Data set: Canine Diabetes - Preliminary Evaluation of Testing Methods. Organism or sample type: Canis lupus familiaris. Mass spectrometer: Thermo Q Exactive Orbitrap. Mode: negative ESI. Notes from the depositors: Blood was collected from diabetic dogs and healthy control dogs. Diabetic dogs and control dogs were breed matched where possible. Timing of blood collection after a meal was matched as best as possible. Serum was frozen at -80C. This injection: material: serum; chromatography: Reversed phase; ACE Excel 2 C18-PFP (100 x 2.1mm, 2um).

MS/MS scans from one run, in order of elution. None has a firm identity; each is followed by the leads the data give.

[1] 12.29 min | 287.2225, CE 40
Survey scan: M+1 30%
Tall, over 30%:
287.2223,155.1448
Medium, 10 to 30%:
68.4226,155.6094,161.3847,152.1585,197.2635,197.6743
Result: Tentative composition C16H31O4-. This scan alone may not settle the call.

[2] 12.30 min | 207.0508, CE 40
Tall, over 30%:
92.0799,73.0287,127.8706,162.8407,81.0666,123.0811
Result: Composition C7H11O7-; not identified further. This scan alone may not settle the call. The spectrum may be mixed.

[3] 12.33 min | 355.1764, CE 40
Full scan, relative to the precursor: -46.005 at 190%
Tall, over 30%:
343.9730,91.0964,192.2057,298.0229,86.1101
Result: Tentative composition C18H27O7-. Another ion of the same compound would help confirm this. Much of the strong signal is not assigned to this ion.

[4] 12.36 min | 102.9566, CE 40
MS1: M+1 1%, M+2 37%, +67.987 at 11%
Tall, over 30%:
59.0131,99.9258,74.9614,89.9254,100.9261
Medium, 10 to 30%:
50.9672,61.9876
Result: Likely inorganic or metal-containing ion. (p = 0.80)

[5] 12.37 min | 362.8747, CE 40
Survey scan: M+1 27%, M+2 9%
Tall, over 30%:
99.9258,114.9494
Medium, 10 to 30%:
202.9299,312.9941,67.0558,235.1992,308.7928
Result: Likely inorganic or metal-containing ion. (p = 0.65)

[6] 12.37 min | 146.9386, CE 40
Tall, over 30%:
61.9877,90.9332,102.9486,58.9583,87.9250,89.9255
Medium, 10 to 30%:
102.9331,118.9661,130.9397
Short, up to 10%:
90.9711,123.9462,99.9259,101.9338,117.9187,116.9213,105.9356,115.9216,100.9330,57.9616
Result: Likely inorganic or metal-containing ion. (p = 0.80) The spectrum may be mixed.

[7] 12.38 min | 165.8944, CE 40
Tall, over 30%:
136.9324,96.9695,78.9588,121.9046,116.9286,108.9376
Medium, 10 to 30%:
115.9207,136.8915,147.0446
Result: Likely inorganic or metal-containing ion. (p = 0.80)

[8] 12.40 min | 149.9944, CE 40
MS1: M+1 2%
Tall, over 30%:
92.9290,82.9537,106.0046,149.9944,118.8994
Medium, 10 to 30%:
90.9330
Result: Likely inorganic or metal-containing ion. (p = 0.80)

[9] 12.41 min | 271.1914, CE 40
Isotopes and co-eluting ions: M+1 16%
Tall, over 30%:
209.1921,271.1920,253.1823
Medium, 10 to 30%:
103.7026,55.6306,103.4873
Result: Likely formula C15H28O4 ([M-H]-, ion C15H27O4-). Class: Fatty Acyls. (p = 0.99).
Assigned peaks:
- 209.1921 C14H25O-
- 271.1920 C15H27O4- (precursor)
Structure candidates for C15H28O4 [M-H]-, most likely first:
- Pentadecanedioic acid, O=C(O)CCCCCCCCCCCCCC(=O)O 0.46
- 2,6,10-trimethyldodecanedioic acid, CC(CCCC(C)CC(=O)O)CCCC(C)C(=O)O 0.04
- none of these 0.50

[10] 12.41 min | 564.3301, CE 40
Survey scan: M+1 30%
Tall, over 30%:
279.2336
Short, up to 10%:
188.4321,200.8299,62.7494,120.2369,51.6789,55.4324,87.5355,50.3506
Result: Likely the lipid LPC 18:2 (C26H50NO7P, [M+HCOO]-). This scan alone may not settle the call. (p = 0.77).
Assigned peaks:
- 279.2336 C18H31O2-

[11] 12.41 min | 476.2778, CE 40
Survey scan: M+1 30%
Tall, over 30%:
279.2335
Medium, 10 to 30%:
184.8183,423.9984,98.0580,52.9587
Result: Likely the lipid LPE 18:2 (C23H44NO7P, [M-H]-). (p = 0.81).
Assigned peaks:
- 279.2335 C18H31O2-

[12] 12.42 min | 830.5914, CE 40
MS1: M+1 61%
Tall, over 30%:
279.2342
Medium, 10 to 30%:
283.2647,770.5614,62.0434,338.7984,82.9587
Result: Likely formula C44H84NO8P ([M+HCOO]-, ion C45H85NO10P-). Class: Glycerophospholipids. This scan alone may not settle the call. (p = 0.90).
Assigned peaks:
- 283.2647 C18H35O2-

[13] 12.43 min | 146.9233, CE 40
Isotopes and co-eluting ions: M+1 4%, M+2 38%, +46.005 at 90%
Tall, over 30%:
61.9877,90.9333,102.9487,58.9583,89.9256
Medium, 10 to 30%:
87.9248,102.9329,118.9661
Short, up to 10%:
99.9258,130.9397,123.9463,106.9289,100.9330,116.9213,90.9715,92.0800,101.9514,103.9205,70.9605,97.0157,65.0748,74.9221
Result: Likely inorganic or metal-containing ion. (p = 0.80)

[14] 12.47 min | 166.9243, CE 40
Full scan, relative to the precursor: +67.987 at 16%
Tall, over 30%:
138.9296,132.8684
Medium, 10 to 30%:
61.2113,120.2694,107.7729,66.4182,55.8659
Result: Likely inorganic or metal-containing ion. This scan alone may not settle the call. (p = 0.78)

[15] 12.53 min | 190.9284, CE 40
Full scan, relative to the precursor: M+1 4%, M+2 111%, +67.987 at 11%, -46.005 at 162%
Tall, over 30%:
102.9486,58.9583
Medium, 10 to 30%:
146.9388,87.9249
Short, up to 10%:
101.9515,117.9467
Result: Likely inorganic or metal-containing ion. (p = 0.80)
